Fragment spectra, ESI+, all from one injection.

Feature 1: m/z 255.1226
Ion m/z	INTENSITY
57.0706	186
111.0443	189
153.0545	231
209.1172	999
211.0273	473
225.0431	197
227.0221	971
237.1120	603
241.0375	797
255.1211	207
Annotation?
Best ion formula, uncertain: C13H19O5+. Some main peaks are unassigned, so the spectrum may be mixed. The spectrum may be mixed. Elutes at 396 s. CE 40.

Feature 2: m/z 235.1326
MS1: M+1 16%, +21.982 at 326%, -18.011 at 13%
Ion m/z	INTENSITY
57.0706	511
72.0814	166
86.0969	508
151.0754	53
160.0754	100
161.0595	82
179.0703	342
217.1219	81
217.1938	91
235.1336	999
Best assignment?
Losses from the precursor: H2O to 217.1219, C4H8 to 179.0703. Small ions: 86.0969 C5H12N+, 72.0814 C4H10N+, 57.0706 C4H9+. Commonly read as 86.0969 (leucine or isoleucine immonium), though other structures fit. Formula: undetermined. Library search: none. Elutes at 396 s. CE 40.

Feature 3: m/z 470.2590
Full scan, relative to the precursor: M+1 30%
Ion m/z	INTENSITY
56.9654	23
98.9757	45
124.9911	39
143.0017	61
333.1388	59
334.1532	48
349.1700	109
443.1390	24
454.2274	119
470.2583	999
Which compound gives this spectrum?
Ion C33H32N3+, likely [M]+ of C33H32N3; structure open. Elutes at 394 s. CE 40.

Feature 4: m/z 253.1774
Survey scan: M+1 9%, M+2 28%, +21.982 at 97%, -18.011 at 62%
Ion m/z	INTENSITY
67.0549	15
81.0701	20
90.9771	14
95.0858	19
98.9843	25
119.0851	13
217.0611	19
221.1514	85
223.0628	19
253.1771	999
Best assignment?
Losses from the precursor: CH4O to 221.1514. Small ions: 119.0851 C9H11+. Formula: undetermined. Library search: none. Elutes at 394 s. CE 40.

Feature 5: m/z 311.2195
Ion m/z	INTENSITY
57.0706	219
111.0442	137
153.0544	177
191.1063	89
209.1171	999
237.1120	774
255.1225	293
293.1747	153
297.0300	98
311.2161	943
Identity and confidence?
Small ions: 57.0706 C4H9+. Formula: undetermined. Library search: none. The spectrum may be mixed. Elutes at 398 s. CE 40.

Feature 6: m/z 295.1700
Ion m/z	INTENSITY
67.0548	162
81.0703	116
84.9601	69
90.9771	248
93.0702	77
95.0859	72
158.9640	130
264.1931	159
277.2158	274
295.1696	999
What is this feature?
Small ions: 95.0859 C7H11+, 93.0702 C7H9+, 81.0703 C6H9+, 67.0548 C5H7+. Formula: undetermined. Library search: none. The spectrum may be mixed. Elutes at 394 s. CE 40.

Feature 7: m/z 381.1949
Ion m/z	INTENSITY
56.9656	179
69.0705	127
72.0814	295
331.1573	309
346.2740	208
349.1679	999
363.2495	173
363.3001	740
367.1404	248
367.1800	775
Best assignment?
Small ions: 72.0814 C4H10N+, 69.0705 C5H9+. Formula: undetermined. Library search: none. The spectrum may be mixed. Elutes at 398 s. CE 40.

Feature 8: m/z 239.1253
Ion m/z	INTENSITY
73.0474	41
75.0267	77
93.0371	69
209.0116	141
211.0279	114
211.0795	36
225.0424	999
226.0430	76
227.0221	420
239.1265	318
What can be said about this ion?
Reads as siloxane background ion. (p = 0.95) The spectrum may be mixed. Elutes at 393 s. CE 40.

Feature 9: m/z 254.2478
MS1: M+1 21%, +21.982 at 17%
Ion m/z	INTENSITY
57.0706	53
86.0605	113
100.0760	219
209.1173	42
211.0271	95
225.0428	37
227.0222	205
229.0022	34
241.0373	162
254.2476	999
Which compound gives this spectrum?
Ion C16H32NO+, likely [M+H]+ of C16H31NO; structure open. Elutes at 399 s. CE 40.

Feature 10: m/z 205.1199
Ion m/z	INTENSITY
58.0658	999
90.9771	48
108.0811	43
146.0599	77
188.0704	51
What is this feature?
Small ions: 58.0658 C3H8N+. Formula: undetermined. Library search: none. The spectrum may be mixed. Elutes at 394 s. CE 40.

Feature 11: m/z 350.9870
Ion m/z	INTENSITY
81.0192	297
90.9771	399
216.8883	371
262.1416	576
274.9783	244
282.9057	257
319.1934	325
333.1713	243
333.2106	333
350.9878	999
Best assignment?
Best ion formula, uncertain: C9H18Cl3NaO4P+. What was isolated is the M+2 isotope of that ion. The spectrum may be mixed. Elutes at 394 s. CE 40.

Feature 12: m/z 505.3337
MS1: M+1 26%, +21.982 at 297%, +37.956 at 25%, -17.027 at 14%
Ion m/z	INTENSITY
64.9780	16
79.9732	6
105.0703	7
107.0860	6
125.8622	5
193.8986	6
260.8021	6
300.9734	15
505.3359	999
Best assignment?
Best ion formula, uncertain: C26H49O9+. This ion alone may not settle the call. Elutes at 393 s. CE 40.

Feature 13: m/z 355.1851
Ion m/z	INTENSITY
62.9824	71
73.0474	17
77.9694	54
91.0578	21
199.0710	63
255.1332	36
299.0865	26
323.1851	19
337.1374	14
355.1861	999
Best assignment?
Reads as calcium adduct ion (CaC17H33NO2S+). A better scan would help confirm this. (p = 0.82) The spectrum may be mixed. Elutes at 397 s. CE 40.

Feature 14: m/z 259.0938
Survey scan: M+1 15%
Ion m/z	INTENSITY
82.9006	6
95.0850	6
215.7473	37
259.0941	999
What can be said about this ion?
Composition C13H16NaO4+; not identified further. This ion alone may not settle the call. Elutes at 397 s. CE 40.

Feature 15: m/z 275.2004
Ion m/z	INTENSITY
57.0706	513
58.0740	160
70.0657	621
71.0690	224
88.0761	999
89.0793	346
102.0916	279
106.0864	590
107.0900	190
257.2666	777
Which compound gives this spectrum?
Small ions: 70.0657 C4H8N+, 57.0706 C4H9+. Commonly read as 70.0657 (proline immonium), though other structures fit. Formula: undetermined. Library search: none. The spectrum may be mixed. Elutes at 398 s. CE 40.

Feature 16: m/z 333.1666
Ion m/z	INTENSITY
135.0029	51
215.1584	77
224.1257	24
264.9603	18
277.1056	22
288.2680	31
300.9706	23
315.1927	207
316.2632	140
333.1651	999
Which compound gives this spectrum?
Composition C17H26NaO5+; not identified further. This ion alone may not settle the call. The spectrum may be mixed. Elutes at 393 s. CE 40.

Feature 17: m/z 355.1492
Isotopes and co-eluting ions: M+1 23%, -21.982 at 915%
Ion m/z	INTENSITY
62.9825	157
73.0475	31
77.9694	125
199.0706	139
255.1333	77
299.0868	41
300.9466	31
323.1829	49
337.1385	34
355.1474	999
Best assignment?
Losses from the precursor: H2O to 337.1385, C4H8 to 299.0868. Formula: undetermined. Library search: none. Elutes at 396 s. CE 40.

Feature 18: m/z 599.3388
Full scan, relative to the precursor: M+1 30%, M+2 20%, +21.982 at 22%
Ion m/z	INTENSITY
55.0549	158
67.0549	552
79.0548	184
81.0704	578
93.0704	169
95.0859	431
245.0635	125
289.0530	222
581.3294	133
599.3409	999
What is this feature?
Losses from the precursor: H2O to 581.3294. Small ions: 95.0859 C7H11+, 93.0704 C7H9+, 81.0704 C6H9+, 79.0548 C6H7+, 67.0549 C5H7+, 55.0549 C4H7+. Ranked ion formulas (unconfirmed): C26H51N2O13+, score 0.33; C35H51O6S+, score 0.09. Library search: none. Elutes at 395 s. CE 40.

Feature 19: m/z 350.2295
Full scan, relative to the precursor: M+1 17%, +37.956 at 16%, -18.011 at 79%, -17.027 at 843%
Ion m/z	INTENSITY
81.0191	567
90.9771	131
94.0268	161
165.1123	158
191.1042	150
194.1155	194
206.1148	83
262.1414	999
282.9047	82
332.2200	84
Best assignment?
Ranked ion formulas (unconfirmed): C18H33NNaO4+, score 0.14. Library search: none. Elutes at 399 s. CE 40.

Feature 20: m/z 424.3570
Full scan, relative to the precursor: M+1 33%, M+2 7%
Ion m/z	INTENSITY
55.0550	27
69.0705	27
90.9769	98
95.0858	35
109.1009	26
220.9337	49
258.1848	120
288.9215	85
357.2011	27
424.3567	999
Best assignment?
Best ion formula, uncertain: C29H46NO+. This ion alone may not settle the call. (p = 0.85). Elutes at 393 s. CE 40.
Peaks:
55.0550 = C4H7+
69.0705 = C5H9+
95.0858 = C7H11+
109.1009 = C8H13+
258.1848 = C17H24NO+ loss of C12H22
424.3567 = C29H46NO+ precursor

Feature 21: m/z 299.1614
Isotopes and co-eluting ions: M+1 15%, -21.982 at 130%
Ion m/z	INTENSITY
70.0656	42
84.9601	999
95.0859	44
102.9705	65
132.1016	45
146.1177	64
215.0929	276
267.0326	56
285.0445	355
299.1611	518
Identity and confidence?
Composition C17H24NaO3+; not identified further. This ion alone may not settle the call. Some main peaks are unassigned, so the spectrum may be mixed. Elutes at 398 s. CE 40.

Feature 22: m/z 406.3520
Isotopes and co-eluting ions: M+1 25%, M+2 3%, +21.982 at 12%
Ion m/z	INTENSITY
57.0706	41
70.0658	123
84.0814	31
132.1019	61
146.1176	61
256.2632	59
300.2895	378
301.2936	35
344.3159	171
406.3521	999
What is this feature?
Tentatively CCCCCCCCCCCCN(CCOCCO)CCOCCOCCO or a related isomer (C22H47NO5, [M+H]+). Class: Organonitrogen compounds. (p = 0.70). Elutes at 397 s. CE 40.
Peaks:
57.0706 = C4H9+
70.0658 = C4H8N+
84.0814 = C5H10N+
132.1019 = C6H14NO2+
146.1176 = C7H16NO2+
256.2632 = C16H34NO+ loss of C6H14O4
300.2895 = C18H38NO2+ loss of C4H10O3
344.3159 = C20H42NO3+ loss of C2H6O2
406.3521 = C22H48NO5+ precursor
Possible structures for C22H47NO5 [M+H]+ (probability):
CCCCCCCCCCCCN(CCOCCO)CCOCCOCCO, p=70%
CCCCCCCCCCCCN(CCO)CCOCCOCCOCCO, p=3%
none of these, p=27%

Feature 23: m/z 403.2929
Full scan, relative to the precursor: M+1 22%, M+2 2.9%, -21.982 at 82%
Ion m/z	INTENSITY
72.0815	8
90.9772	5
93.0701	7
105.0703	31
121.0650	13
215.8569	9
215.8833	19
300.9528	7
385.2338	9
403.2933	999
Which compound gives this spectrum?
Small ions: 105.0703 C8H9+, 93.0701 C7H9+, 72.0815 C4H10N+. Formula: undetermined. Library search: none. Elutes at 396 s. CE 40.

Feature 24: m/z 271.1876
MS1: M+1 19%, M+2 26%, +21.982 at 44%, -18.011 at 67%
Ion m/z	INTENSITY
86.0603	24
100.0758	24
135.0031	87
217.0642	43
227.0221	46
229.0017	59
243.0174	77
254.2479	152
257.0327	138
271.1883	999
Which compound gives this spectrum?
Formula: undetermined. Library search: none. Elutes at 399 s. CE 40.

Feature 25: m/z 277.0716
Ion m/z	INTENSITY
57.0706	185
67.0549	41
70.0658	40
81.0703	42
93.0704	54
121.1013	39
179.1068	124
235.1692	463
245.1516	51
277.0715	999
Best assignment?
Small ions: 93.0704 C7H9+, 81.0703 C6H9+, 70.0658 C4H8N+, 67.0549 C5H7+, 57.0706 C4H9+. Formula: undetermined. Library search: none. Elutes at 398 s. CE 40.

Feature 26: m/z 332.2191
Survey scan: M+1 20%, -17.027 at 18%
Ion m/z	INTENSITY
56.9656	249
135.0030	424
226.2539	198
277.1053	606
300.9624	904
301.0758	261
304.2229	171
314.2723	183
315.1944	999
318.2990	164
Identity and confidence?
Losses from the precursor: NH3 to 315.1944. Formula: undetermined. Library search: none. Elutes at 399 s. CE 40.

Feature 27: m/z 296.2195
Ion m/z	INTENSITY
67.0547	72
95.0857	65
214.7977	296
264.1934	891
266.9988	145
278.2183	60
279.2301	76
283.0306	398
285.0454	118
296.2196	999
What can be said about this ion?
Losses from the precursor: CH4O to 264.1934. Small ions: 95.0857 C7H11+, 67.0547 C5H7+. Formula: undetermined. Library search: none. The spectrum may be mixed. Elutes at 395 s. CE 40.

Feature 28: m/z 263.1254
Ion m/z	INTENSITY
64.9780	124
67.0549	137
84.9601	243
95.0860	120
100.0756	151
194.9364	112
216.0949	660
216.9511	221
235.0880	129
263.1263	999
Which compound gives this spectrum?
Small ions: 95.0860 C7H11+, 67.0549 C5H7+. Formula: undetermined. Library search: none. The spectrum may be mixed. Elutes at 398 s. CE 40.

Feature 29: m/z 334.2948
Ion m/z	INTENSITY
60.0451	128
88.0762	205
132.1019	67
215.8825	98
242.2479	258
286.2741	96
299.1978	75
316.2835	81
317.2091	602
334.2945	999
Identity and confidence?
Best ion formula, uncertain: C18H40NO4+. The spectrum may be mixed. Elutes at 399 s. CE 40.

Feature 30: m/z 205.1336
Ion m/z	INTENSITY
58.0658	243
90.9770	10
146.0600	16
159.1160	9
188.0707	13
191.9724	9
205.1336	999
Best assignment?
Ion C12H17N2O+, likely [M+H]+ of C12H16N2O; structure open. (p = 0.85) The spectrum may be mixed. Elutes at 395 s. CE 40.
Peaks:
58.0658 = C3H8N+ loss of C9H9NO
146.0600 = C9H8NO+ loss of C3H9N
205.1336 = C12H17N2O+ precursor
Possible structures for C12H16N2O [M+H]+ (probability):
N-Methylcytisine, CN1CC2CC(C1)c1cccc(=O)n1C2, p=16%
none of these, p=84%

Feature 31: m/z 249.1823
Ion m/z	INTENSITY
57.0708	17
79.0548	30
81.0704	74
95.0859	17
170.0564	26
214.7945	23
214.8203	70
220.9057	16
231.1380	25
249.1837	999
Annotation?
Small ions: 95.0859 C7H11+, 81.0704 C6H9+, 57.0708 C4H9+. Formula: undetermined. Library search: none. The spectrum may be mixed. Elutes at 399 s. CE 40.

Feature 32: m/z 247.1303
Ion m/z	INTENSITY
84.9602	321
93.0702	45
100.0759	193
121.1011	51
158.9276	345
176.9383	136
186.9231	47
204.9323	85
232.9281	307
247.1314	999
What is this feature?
Ion C13H20NaO3+, likely [M+Na]+ of C13H20O3; structure open. The spectrum may be mixed. Elutes at 396 s. CE 40.

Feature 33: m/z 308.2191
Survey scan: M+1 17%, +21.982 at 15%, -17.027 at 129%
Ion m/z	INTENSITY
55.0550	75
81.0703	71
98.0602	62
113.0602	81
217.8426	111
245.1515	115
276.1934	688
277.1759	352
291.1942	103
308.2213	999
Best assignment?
Best ion formula, uncertain: C16H31NNaO3+. This ion alone may not settle the call. (p = 0.90). Elutes at 399 s. CE 40.
Peaks:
55.0550 = C4H7+
81.0703 = C6H9+
98.0602 = C5H8NO+
113.0602 = C6H9O2+ loss of C10H22NNaO
276.1934 = C15H27NNaO2+ loss of CH4O
291.1942 = C16H28NaO3+ loss of NH3
308.2213 = C16H31NNaO3+ precursor

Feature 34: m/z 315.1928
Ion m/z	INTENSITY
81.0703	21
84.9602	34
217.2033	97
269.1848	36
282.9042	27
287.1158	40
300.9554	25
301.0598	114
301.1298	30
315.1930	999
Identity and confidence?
Composition C18H28NaO3+; not identified further. This ion alone may not settle the call. The spectrum may be mixed. Elutes at 395 s. CE 40.

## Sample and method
Source: Triticum aestivum
MS platform: Thermo Q Exactive HF-X Orbitrap
Extract: 80% methanol
Strain: Zhengmai 7698
Method: positive polarity, C18
Material: grain
Sample: chromatography: Reversed phase; Thermo Hypersil GOLD C18 (100 x 2.1mm, 1.9um); cultivar: ZM7698
Data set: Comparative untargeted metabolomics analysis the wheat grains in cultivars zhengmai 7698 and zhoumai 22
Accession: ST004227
